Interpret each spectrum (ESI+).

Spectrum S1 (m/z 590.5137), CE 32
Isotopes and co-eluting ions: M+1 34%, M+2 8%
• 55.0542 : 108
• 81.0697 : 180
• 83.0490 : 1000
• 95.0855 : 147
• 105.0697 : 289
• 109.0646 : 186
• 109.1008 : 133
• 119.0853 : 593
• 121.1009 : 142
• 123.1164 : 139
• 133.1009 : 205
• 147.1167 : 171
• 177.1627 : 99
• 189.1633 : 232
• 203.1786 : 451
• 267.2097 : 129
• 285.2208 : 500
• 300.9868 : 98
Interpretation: Ion C37H68NO4+, likely [M+NH4]+ of C37H64O4; structure open. Eluted at 8.8 min.

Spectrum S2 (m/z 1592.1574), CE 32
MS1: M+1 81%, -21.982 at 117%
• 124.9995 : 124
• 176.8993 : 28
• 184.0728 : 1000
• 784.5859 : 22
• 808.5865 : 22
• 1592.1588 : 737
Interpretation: Best ion formula, uncertain: C90H165N2O16P2+. Eluted at 8.6 min.

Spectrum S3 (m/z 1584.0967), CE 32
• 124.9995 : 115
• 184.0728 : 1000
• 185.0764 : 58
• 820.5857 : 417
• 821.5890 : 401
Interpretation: [2M+H]+ of C45H78NO8P; a weak lead is PE-NMe2(22:6(4Z,7Z,10Z,13Z,16Z,19Z)/16:0), CCC=CCC=CCC=CCC=CCC=CCC=CCCC(=O)OCC(COP(=O)(O)OCCN(C)C)OC(=O)CCCCCCCCCCCCCCC or something close to it. Likely class: Glycerophospholipids. This ion alone may not settle the call. Eluted at 8.5 min.

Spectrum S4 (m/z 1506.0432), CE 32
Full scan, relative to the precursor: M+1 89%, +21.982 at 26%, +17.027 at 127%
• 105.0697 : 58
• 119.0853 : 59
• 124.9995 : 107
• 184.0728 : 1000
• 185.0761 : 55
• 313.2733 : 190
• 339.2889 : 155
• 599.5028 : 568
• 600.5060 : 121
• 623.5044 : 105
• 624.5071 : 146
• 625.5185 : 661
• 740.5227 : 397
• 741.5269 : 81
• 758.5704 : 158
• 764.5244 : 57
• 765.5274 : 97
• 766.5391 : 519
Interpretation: Best ion formula, uncertain: C82H152N2NaO16P2+. This ion alone may not settle the call. Some main peaks are unassigned, so the spectrum may be mixed. Eluted at 8.6 min.

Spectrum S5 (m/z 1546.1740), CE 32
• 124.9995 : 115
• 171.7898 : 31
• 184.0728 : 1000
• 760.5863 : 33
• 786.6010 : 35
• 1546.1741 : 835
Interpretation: Probably PC 34:0, C42H84NO8P, as [2M+Na]+. This ion alone may not settle the call. Eluted at 8.7 min.

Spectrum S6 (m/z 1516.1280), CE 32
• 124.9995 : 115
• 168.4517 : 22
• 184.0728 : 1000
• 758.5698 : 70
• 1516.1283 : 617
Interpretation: Tentatively the lipid PC 34:2 (C42H80NO8P, [2M+H]+). This ion alone may not settle the call. Eluted at 8.6 min.

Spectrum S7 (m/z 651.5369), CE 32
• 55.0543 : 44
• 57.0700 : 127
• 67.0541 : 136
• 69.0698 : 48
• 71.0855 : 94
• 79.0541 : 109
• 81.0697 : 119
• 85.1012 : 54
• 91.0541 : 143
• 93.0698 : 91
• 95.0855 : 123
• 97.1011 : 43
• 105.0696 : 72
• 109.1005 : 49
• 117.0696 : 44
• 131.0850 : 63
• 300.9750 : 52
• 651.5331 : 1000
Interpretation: Fragments: 95.0855 C7H11+, 91.0541 C7H7+, 81.0697 C6H9+, 79.0541 C6H7+, 67.0541 C5H7+, 57.0700 C4H9+. Best ion formula, uncertain: C43H71O4+. Eluted at 8.5 min.

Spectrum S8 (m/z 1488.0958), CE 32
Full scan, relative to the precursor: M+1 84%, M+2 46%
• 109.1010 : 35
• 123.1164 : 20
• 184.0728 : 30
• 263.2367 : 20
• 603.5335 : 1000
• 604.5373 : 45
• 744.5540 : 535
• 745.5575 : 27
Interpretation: Ion formula C82H157N2O16P2+; adduct and structure open. This ion alone may not settle the call. Some main peaks are unassigned, so the spectrum may be mixed. Eluted at 8.9 min.

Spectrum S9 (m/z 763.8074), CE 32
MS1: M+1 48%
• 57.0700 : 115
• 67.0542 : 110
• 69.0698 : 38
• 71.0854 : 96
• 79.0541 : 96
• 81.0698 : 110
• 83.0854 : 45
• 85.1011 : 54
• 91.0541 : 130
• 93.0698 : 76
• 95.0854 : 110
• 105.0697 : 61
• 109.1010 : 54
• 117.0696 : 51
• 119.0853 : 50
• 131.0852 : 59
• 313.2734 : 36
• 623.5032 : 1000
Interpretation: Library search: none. No confident formula. Fragments with one fitting formula: 91.0541 C7H7+, 81.0698 C6H9+, 57.0700 C4H9+. Eluted at 8.5 min.

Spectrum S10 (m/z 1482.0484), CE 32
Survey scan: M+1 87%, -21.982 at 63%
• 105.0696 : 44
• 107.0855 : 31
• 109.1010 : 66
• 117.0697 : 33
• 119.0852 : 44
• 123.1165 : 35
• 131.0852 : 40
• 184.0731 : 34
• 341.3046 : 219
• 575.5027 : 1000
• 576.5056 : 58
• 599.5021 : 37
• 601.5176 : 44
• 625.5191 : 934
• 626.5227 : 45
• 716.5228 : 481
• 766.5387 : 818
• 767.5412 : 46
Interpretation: Best ion formula, uncertain: C80H152N2NaO16P2+. This ion alone may not settle the call. Some main peaks are unassigned, so the spectrum may be mixed. Eluted at 8.6 min.

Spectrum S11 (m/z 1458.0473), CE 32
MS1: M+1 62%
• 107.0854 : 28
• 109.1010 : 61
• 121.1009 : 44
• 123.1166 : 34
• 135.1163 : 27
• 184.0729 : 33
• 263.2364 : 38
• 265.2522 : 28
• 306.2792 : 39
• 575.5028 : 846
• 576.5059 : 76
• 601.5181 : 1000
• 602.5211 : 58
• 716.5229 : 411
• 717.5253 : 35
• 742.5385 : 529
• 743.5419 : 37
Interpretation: Best ion formula, uncertain: C78H152N2NaO16P2+. This ion alone may not settle the call. Some main peaks are unassigned, so the spectrum may be mixed. Eluted at 8.6 min.

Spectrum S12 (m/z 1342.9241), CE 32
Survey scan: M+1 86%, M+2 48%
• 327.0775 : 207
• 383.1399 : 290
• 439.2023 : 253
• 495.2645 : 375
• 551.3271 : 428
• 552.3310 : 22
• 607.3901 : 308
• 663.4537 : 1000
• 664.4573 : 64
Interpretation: Ion formula C84H130NO8P2+; adduct and structure open. This ion alone may not settle the call. Some main peaks are unassigned, so the spectrum may be mixed. Eluted at 8.7 min.

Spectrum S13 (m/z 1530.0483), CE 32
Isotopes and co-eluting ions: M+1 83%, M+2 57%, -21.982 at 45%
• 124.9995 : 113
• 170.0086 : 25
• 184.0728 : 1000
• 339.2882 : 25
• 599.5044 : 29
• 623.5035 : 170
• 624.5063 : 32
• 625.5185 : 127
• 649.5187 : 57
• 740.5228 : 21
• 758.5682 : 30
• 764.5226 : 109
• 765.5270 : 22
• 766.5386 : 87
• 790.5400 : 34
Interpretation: Best ion formula, uncertain: C84H152N2NaO16P2+. Eluted at 8.6 min.

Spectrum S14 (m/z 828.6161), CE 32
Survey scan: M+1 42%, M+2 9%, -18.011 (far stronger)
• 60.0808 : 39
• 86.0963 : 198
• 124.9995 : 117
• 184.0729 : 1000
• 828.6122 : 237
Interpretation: Best ion formula, uncertain: C46H87NO9P+. This ion alone may not settle the call. Eluted at 8.6 min.

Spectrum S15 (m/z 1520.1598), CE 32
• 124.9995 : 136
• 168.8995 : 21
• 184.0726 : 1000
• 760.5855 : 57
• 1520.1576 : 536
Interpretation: Probably PC 34:1, C42H82NO8P, as [2M+H]+. This ion alone may not settle the call. Eluted at 8.7 min.

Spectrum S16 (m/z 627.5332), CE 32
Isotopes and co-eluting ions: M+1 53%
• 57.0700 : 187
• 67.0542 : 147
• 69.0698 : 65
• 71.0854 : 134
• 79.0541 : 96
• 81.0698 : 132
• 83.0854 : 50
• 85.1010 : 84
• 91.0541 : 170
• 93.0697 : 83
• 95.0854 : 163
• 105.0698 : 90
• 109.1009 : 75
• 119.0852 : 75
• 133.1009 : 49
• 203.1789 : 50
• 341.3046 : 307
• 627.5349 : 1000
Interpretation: Best ion formula, uncertain: C41H71O4+. Eluted at 8.5 min.

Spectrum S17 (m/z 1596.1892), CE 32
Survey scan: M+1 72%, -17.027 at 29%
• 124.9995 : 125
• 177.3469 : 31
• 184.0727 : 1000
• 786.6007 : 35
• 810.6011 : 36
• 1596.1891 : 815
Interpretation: Best ion formula, uncertain: C90H169N2O16P2+. Eluted at 8.7 min.

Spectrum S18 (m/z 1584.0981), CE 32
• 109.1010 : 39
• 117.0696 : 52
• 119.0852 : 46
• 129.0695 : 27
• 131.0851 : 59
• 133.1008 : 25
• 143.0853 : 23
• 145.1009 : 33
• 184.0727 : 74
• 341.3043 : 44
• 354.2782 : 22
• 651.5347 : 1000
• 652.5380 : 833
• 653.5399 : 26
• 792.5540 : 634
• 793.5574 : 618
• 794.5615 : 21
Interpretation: Ion formula C90H157N2O16P2+; adduct and structure open. This ion alone may not settle the call. Some main peaks are unassigned, so the spectrum may be mixed. Eluted at 8.7 min.

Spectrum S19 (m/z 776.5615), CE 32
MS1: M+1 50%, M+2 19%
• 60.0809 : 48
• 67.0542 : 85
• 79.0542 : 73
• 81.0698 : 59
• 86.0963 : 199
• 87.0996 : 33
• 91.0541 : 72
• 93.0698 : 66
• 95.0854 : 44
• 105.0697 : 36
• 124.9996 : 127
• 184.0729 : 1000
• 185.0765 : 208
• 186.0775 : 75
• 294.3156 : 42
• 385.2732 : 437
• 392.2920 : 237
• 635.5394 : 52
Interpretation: Best ion formula, uncertain: C45H79NO7P+. Eluted at 8.8 min.

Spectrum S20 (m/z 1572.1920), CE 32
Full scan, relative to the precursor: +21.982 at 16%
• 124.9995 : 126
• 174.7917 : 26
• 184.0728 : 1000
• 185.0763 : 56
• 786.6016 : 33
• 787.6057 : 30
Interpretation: Lipid PC 36:2 (C44H84NO8P, [2M+H]+); chains and positions are not fixed. This ion alone may not settle the call. Eluted at 8.8 min.

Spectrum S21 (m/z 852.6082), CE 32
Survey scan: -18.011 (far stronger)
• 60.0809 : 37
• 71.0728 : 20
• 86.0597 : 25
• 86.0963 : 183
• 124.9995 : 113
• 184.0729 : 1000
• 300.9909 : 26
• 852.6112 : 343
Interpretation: Probably PC 40:5;O, C48H86NO9P, as [M+H]+. Eluted at 8.5 min.

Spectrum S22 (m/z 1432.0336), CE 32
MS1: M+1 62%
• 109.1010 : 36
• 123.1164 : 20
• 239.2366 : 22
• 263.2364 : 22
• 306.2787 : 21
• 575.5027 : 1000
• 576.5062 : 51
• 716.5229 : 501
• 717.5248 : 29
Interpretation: Best ion formula, uncertain: C78H149N2O16P2+. This ion alone may not settle the call. Some main peaks are unassigned, so the spectrum may be mixed. Eluted at 8.6 min.

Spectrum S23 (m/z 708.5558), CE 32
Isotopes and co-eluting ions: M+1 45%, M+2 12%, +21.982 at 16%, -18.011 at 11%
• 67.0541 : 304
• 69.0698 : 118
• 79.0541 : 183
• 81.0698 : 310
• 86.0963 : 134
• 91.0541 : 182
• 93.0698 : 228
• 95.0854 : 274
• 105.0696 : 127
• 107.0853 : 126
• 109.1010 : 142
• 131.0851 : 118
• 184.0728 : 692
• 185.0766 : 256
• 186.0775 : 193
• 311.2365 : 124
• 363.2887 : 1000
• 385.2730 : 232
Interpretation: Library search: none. No confident formula. Fragments with one fitting formula: 95.0854 C7H11+, 81.0698 C6H9+, 67.0541 C5H7+. Eluted at 8.6 min.

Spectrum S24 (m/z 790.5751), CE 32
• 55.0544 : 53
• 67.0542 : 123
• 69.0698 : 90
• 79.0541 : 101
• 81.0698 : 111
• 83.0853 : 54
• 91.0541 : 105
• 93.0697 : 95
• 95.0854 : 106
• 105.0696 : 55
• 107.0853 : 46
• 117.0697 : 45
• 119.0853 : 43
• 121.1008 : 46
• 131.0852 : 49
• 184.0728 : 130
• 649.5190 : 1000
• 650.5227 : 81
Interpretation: Probably PC O-36:4, C44H82NO7P, as [M+Na]+. This ion alone may not settle the call. The spectrum may be mixed. Eluted at 8.5 min.

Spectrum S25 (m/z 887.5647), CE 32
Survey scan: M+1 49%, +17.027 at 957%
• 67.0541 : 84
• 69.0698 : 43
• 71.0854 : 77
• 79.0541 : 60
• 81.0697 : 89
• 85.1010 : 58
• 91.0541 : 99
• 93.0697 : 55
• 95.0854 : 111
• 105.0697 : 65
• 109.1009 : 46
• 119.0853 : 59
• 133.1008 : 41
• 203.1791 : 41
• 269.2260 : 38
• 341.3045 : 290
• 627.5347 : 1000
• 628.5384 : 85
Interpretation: Probably PI 38:4, C47H83O13P, as [M+H]+. Eluted at 8.5 min.

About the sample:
Organism or sample type: Mus musculus
Instrument: Thermo Q Exactive HF hybrid Orbitrap
Material: liver
Medium: standard chow diet
Data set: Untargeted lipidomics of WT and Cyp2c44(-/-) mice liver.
